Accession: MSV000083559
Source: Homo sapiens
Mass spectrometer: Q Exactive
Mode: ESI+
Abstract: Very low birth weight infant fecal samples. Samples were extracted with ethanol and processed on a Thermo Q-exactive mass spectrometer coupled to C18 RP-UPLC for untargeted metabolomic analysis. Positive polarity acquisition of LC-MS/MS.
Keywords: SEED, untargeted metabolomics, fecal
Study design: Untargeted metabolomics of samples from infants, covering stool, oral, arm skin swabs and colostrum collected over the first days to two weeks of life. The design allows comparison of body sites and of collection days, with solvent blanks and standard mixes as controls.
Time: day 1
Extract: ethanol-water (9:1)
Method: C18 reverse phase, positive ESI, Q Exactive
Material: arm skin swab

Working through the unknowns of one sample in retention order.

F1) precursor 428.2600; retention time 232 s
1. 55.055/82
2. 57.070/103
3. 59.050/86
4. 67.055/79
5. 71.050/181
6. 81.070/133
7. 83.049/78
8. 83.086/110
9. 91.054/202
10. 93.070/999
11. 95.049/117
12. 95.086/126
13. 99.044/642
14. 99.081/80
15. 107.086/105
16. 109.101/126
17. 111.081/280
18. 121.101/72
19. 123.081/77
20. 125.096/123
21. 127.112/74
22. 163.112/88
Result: Formula candidates: C29H34NO2+ (100% of fragment height). Small ions: 163.112 C11H15O+, 111.081 C7H11O+, 109.101 C8H13+, 107.086 C8H11+, 99.044 C5H7O2+, 95.086 C7H11+, 93.070 C7H9+, 91.054 C7H7+, 83.086 C6H11+, 83.049 C5H7O+, 81.070 C6H9+, 71.050 C4H7O+, 67.055 C5H7+, 59.050 C3H7O+, 57.070 C4H9+, 55.055 C4H7+. Possible markers: 91.054 (benzyl or tropylium).

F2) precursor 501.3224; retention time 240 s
1. 71.086/559 [C5H11+]
2. 81.070/777 [C6H9+]
3. 83.086/417 [C6H11+]
4. 93.070/910 [C7H9+]
5. 95.049/560 [C6H7O+]
6. 95.086/999 [C7H11+]
7. 99.044/919 [C5H7O2+]
8. 99.081/542 [C6H11O+]
9. 107.086/714 [C8H11+]
10. 109.101/781 [C8H13+]
11. 111.081/517 [C7H11O+]
12. 119.086/531 [C9H11+]
13. 121.101/517
14. 123.081/719
15. 125.096/909
16. 137.096/444 [C9H13O+]
17. 151.112/484 [C10H15O+]
18. 155.107/449 [C9H15O2+]
19. 165.091/549 [C10H13O2+]
20. 183.102/562 [C10H15O3+]
21. 293.211/760 [C18H29O3+]
22. 501.325/466 [C30H45O6+ precursor]
Result: Best ion formula, uncertain: C30H45O6+.
Ranked candidates: Cucurbitacin F, CC(C)(O)C=CC(=O)C(C)(O)C1C(O)CC2(C)C3CC=C4C(CC(O)C(O)C4(C)C)C3(C)C(=O)CC12C as [M+H-H2O]+: 0.24 | 11-Deoxocucurbitacin I, CC(C)(O)C=CC(=O)C(C)(O)C1C(O)CC2(C)C3CC=C4C(C=C(O)C(=O)C4(C)C)C3(C)CCC12C as [M+H]+: 0.06 | none of these: 0.70

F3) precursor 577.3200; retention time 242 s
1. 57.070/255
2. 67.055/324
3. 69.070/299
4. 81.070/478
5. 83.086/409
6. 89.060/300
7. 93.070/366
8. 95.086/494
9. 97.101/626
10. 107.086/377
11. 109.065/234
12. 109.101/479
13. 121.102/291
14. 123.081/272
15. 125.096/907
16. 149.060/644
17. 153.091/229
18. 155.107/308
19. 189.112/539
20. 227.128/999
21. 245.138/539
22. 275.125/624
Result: Formula candidates: C26H50NaO12+ (100% of fragment height). Small ions: 155.107 C9H15O2+, 109.101 C8H13+, 109.065 C7H9O+, 107.086 C8H11+, 97.101 C7H13+, 95.086 C7H11+, 93.070 C7H9+, 89.060 C4H9O2+, 83.086 C6H11+, 81.070 C6H9+, 69.070 C5H9+, 67.055 C5H7+, 57.070 C4H9+. Possible markers: 89.060 (polyethylene glycol unit).
